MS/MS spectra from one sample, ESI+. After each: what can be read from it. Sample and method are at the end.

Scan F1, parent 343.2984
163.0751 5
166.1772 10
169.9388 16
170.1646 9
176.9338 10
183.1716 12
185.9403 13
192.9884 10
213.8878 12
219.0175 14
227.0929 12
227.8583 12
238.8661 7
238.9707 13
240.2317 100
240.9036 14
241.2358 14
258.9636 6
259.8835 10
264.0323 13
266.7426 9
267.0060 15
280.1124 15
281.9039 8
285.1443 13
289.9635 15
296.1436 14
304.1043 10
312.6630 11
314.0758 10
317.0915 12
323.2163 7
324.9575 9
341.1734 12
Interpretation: Tentative composition C19H39N2O3+. Some main peaks are unassigned, so the spectrum may be mixed. RT = 421 s

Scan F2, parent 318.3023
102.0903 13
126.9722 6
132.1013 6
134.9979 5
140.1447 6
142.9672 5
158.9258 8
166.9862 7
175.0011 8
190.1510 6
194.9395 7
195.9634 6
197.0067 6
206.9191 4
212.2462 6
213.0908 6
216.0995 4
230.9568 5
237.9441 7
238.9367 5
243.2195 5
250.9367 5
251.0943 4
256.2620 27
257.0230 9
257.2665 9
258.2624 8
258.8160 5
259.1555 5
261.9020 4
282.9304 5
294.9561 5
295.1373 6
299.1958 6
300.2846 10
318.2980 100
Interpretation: Tentative composition C18H40NO3+. RT = 429 s

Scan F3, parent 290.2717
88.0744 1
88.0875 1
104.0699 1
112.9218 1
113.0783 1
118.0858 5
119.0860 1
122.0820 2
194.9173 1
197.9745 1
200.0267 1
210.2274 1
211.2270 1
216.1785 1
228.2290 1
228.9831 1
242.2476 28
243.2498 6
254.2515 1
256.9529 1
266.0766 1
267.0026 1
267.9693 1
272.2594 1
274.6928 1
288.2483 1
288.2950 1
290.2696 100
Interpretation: Likely formula C16H35NO3 ([M+H]+, ion C16H36NO3+). Likely class: Organonitrogen compounds. (p = 0.79). RT = 430 s.
Peak formulas, by exact mass: m/z 88.0744 C4H10NO+; m/z 118.0858 C5H12NO2+; m/z 122.0820 C4H12NO3+; m/z 242.2476 C15H32NO+; m/z 290.2696 C16H36NO3+ precursor
Structure candidates for C16H35NO3 [M+H]+, most likely first: N,N-bis(2-hydroxyethyl)dodecan-1-amine oxide, CCCCCCCCCCCC[N+]([O-])(CCO)CCO 46%; something else 54%

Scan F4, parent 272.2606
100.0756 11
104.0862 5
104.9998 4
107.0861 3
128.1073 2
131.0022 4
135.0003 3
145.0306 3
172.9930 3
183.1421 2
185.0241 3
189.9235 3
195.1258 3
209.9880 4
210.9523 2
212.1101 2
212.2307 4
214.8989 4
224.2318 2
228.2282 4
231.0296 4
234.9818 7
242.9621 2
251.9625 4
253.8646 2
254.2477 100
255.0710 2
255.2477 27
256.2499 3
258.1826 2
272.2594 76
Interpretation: Likely formula C16H33NO2 ([M+H]+, ion C16H34NO2+). A better scan would help confirm this. (p = 0.91). RT = 437 s.
Peak formulas, by exact mass: m/z 100.0756 C5H10NO+; m/z 254.2477 C16H32NO+; m/z 272.2594 C16H34NO2+ precursor

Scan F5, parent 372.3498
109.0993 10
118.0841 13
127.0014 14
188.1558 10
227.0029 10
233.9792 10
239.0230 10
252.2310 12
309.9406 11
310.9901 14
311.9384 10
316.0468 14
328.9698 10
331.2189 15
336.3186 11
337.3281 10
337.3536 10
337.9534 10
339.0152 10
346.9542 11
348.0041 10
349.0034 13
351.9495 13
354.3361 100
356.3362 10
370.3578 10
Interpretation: Tentative composition C22H46NO3+. RT = 448 s

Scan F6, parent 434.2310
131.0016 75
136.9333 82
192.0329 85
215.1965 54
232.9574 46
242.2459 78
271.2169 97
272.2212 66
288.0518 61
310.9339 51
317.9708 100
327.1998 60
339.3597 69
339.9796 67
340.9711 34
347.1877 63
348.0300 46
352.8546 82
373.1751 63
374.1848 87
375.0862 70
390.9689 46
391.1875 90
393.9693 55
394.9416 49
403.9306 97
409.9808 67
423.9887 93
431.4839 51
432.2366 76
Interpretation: Tentative composition C18H38NNaO7P+. Another ion of the same compound would help confirm this. Some main peaks are unassigned, so the spectrum may be mixed. RT = 462 s

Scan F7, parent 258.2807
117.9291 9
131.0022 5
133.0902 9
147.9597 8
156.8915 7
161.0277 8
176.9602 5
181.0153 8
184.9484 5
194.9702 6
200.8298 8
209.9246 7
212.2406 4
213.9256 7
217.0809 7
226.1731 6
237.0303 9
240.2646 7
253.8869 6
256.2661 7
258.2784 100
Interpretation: Tentative composition C16H36NO+. A better scan would help confirm this. RT = 486 s

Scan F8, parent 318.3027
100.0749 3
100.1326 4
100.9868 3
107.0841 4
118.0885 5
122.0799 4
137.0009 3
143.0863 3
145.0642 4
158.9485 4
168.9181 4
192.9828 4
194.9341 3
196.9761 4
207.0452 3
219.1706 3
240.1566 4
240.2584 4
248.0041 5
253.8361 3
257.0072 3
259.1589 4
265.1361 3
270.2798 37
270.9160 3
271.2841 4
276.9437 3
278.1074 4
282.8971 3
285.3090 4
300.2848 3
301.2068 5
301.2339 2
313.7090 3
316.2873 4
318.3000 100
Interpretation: Tentative composition C18H40NO3+. RT = 491 s

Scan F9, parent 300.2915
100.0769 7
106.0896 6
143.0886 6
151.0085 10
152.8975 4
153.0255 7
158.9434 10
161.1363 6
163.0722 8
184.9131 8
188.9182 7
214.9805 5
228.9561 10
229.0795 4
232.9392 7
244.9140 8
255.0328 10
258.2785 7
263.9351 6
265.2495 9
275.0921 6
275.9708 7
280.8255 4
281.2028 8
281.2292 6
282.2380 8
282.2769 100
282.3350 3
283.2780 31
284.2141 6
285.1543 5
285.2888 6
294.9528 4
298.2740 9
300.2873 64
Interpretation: Tentatively the lipid SPB 18:1;O2 (C18H37NO2, [M+H]+). (p = 0.56). RT = 500 s.
Peak formulas, by exact mass: m/z 100.0769 C5H10NO+; m/z 258.2785 C16H36NO+; m/z 265.2495 C18H33O+; m/z 282.2769 C18H36NO+; m/z 300.2873 C18H38NO2+ precursor

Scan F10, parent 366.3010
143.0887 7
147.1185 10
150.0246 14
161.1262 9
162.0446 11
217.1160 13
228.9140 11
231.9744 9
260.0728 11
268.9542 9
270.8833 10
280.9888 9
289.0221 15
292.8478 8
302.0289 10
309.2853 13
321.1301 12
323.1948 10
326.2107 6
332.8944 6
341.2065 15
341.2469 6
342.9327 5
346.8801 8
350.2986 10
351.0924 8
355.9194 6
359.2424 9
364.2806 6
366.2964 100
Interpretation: The ion is C20H41NNaO3+. Another ion of the same compound would help confirm this. RT = 524 s

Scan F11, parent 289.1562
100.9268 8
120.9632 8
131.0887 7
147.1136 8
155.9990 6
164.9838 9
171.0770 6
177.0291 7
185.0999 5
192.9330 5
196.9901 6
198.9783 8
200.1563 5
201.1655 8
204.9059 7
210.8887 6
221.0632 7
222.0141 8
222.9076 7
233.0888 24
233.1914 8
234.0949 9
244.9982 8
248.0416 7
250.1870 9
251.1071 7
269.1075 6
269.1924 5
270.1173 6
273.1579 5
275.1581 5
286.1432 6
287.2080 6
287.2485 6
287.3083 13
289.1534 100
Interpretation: Tentative composition C12H27NaO4P+. A better scan would help confirm this. RT = 533 s

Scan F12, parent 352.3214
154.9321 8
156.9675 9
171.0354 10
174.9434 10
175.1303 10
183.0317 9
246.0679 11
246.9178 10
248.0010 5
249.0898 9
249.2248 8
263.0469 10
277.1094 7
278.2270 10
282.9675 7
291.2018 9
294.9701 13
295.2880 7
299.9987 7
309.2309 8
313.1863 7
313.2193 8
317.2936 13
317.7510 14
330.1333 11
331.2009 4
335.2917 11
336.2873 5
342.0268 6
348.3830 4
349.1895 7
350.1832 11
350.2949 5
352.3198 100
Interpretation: Tentative composition C20H43NNaO2+. Another ion of the same compound would help confirm this. RT = 544 s

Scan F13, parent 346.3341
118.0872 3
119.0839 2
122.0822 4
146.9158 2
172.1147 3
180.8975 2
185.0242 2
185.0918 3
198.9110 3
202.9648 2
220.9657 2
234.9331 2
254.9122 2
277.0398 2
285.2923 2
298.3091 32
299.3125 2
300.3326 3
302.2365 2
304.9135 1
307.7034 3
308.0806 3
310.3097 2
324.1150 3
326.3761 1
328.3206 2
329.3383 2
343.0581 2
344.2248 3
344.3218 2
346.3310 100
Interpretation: Tentative composition C20H44NO3+. (p = 0.57). RT = 551 s.
Peak formulas, by exact mass: m/z 118.0872 C5H12NO2+; m/z 119.0839 C9H11+; m/z 122.0822 C4H12NO3+; m/z 298.3091 C19H40NO+; m/z 310.3097 C20H40NO+; m/z 328.3206 C20H42NO2+; m/z 346.3310 C20H44NO3+ precursor

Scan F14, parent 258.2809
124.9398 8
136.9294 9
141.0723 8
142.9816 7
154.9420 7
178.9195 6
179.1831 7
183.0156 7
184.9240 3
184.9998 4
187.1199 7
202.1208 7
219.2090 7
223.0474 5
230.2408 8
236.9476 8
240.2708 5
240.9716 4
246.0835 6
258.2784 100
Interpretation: Tentative composition C16H36NO+. A better scan would help confirm this. RT = 552 s

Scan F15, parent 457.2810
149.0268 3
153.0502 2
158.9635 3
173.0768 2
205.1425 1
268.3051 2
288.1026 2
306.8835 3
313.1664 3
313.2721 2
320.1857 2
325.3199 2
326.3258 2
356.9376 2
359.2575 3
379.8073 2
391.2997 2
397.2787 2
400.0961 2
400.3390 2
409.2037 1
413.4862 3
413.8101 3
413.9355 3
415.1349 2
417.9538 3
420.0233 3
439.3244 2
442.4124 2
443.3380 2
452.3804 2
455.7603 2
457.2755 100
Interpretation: Tentative composition C22H42NaO8+. Another ion of the same compound would help confirm this. RT = 559 s

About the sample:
Organism or sample type: Veillonella sp. 6127
MS platform: maXis
Sample metadata: material: biofilm extract
Project: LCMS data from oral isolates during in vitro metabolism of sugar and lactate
Keywords: oral bacteria
MassIVE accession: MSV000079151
